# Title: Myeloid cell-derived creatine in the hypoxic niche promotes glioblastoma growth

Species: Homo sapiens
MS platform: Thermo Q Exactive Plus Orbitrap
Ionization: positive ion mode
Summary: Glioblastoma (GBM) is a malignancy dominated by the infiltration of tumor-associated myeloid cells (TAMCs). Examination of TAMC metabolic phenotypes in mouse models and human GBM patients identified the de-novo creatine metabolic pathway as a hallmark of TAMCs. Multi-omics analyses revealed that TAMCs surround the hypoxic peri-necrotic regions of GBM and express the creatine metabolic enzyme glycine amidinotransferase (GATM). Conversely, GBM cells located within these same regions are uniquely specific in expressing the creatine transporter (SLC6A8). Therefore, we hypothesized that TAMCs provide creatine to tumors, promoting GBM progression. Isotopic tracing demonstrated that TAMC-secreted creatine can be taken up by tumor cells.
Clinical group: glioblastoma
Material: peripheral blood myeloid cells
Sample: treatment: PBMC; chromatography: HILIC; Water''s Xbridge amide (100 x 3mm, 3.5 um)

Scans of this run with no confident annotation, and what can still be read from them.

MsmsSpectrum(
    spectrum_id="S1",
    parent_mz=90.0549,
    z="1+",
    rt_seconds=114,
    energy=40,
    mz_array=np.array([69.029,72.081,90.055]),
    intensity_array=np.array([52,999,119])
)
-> The ion is C3H8NO2+. A better scan would help confirm this. Some main peaks are unassigned, so the spectrum may be mixed.

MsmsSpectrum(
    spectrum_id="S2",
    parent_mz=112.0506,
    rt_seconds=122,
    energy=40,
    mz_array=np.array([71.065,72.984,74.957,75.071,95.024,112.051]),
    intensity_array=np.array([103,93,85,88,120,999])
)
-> C4H6N3O+; most likely C4H5N3O as [M+H]+. No structure assigned.

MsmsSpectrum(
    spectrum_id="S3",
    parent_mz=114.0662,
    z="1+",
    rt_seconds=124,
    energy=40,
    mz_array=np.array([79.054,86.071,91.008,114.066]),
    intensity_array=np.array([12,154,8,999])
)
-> C4H8N3O+; most likely C4H7N3O as [M+H]+. No structure assigned. Estimated probability 0.78.
Ranked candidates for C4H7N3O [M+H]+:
- 0.11 Creatinine, CN1CC(=O)NC1=N
- 0.89 not listed

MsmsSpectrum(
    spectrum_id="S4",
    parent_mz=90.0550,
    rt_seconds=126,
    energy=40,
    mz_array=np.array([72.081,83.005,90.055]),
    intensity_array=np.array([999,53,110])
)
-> The ion is C3H8NO2+. A better scan would help confirm this. Some main peaks are unassigned, so the spectrum may be mixed.

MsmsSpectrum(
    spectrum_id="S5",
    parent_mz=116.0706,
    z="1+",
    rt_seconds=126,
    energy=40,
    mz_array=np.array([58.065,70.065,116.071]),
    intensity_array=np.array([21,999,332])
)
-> Tentatively Proline, O=C(O)C1CCCN1 (C5H9NO2, [M+H]+). Estimated probability 0.61.
Ranked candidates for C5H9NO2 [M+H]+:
- 0.61 Proline, O=C(O)C1CCCN1
- 0.39 not listed

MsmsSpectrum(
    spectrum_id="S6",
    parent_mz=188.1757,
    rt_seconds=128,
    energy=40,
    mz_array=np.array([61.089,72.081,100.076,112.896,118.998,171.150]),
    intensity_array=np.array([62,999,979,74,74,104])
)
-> Main product ions: 171.150 C9H19N2O+, 100.076 C5H10NO+, 72.081 C4H10N+. [M+H]+ of C9H21N3O; a weak lead is N8-Acetylspermidine, CC(=O)NCCCCNCCCN or something close to it. Estimated probability 0.70.
Ranked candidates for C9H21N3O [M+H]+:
- 0.30 N1-Acetylspermidine, CC(=O)NCCCNCCCCN
- 0.06 N8-Acetylspermidine, CC(=O)NCCCCNCCCN
- 0.64 not listed

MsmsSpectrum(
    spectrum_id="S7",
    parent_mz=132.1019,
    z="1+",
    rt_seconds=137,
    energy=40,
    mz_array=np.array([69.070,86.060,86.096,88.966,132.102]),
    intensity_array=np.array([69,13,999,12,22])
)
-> [M+H]+ of C6H13NO2; a weak lead is Isoleucine, CCC(C)C(N)C(=O)O or something close to it. Estimated probability 0.53.
Ranked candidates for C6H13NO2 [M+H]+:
- 0.53 Isoleucine, CCC(C)C(N)C(=O)O
- 0.09 Leucine, CC(C)CC(N)C(=O)O
- 0.03 Norleucine, CCCCC(N)C(=O)O
- 0.35 not listed

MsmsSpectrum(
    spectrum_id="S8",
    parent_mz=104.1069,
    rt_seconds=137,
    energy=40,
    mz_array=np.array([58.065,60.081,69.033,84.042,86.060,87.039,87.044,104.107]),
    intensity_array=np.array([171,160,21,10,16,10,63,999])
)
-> Tentatively Choline, C[N+](C)(C)CCO (C5H14NO, [M]+). Estimated probability 0.58.
Ranked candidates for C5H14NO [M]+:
- 0.58 Choline, C[N+](C)(C)CCO
- 0.42 not listed

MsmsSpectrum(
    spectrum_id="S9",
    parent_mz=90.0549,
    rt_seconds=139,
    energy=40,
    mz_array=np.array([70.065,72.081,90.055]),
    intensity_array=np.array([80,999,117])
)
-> The ion is C3H8NO2+. Some main peaks are unassigned, so the spectrum may be mixed.

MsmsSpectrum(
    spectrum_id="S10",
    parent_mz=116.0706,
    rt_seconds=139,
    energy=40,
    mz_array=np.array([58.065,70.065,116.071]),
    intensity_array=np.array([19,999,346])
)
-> Tentatively Proline, O=C(O)C1CCCN1 (C5H9NO2, [M+H]+). Likely class: Carboxylic acids and derivatives. Estimated probability 0.61.
Ranked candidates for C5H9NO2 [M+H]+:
- 0.61 Proline, O=C(O)C1CCCN1
- 0.39 not listed

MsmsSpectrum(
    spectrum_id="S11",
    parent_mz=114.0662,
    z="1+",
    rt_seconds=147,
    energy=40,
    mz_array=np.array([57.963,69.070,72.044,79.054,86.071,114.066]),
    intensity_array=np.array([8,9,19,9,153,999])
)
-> Fragment formulas: 86.071 C3H8N3+, 72.044 C3H6NO+. C4H8N3O+; most likely C4H7N3O as [M+H]+. No structure assigned. Estimated probability 0.89.
Ranked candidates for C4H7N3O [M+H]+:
- 0.14 Creatinine, Cn1cc(O)nc1N
- 0.86 not listed

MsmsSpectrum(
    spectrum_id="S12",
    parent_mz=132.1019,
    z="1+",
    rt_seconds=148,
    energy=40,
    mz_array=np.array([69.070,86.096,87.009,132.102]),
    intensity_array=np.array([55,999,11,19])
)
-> Main product ions: 86.096 C5H12N+, 69.070 C5H9+. C6H14NO2+; most likely C6H13NO2 as [M+H]+. No structure assigned. Likely class: Carboxylic acids and derivatives. Estimated probability 0.80.
Ranked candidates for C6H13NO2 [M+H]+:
- 0.36 Leucine, CC(C)CC(N)C(=O)O
- 0.09 Isoleucine, CCC(C)C(N)C(=O)O
- 0.04 Norleucine, CCCCC(N)C(=O)O
- 0.51 not listed

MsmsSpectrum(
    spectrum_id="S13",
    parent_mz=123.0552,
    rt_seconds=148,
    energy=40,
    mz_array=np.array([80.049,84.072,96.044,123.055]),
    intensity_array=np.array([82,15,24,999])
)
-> Tentatively Nicotinamide, NC(=O)c1cccnc1 (C6H6N2O, [M+H]+). Estimated probability 0.56.
Ranked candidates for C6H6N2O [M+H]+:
- 0.56 Nicotinamide, NC(=O)c1cccnc1
- 0.16 Isonicotinamide, NC(=O)c1ccncc1
- 0.28 not listed

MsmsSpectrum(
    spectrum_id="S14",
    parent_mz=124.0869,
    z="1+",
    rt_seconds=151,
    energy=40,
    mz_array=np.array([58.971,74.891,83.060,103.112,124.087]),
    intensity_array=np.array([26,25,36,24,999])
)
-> Tentative composition C6H10N3+.

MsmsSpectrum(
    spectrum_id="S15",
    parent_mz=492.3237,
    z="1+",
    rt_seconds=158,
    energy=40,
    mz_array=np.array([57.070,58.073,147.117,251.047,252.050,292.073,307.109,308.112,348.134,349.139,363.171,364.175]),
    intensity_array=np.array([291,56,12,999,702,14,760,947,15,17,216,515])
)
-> C28H47NO4P+; most likely C28H43O4P as [M+NH4]+. No structure assigned. This ion alone may not settle the call. Estimated probability 0.82.

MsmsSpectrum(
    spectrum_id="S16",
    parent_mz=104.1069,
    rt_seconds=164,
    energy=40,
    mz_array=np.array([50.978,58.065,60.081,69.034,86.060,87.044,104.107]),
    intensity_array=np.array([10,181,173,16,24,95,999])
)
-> Tentatively Choline, C[N+](C)(C)CCO (C5H14NO, [M]+). Estimated probability 0.59.
Ranked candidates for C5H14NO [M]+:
- 0.59 Choline, C[N+](C)(C)CCO
- 0.41 not listed

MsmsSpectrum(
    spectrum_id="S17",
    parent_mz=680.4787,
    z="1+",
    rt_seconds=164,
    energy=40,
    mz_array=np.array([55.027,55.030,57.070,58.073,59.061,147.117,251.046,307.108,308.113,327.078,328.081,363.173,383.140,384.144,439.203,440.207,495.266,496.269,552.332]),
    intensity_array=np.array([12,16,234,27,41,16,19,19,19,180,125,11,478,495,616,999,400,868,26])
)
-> Fragment formulas: 439.203 C26H32O4P+, 383.140 C22H24O4P+. Tentative composition C42H67NO4P+.

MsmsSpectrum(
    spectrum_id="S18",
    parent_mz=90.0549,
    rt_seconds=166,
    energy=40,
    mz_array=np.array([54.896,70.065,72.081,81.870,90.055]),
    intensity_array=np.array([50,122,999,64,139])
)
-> The ion is C3H8NO2+. A better scan would help confirm this. Some main peaks are unassigned, so the spectrum may be mixed.

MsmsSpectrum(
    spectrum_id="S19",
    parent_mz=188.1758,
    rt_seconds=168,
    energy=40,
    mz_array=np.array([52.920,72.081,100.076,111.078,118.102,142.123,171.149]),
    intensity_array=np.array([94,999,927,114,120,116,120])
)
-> [M+H]+ of C9H21N3O; a weak lead is N1-Acetylspermidine, CC(=O)NCCCNCCCCN or something close to it. Likely class: Carboximidic acids and derivatives. Estimated probability 0.70.
Ranked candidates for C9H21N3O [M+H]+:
- 0.35 N1-Acetylspermidine, CC(=O)NCCCNCCCCN
- 0.65 not listed
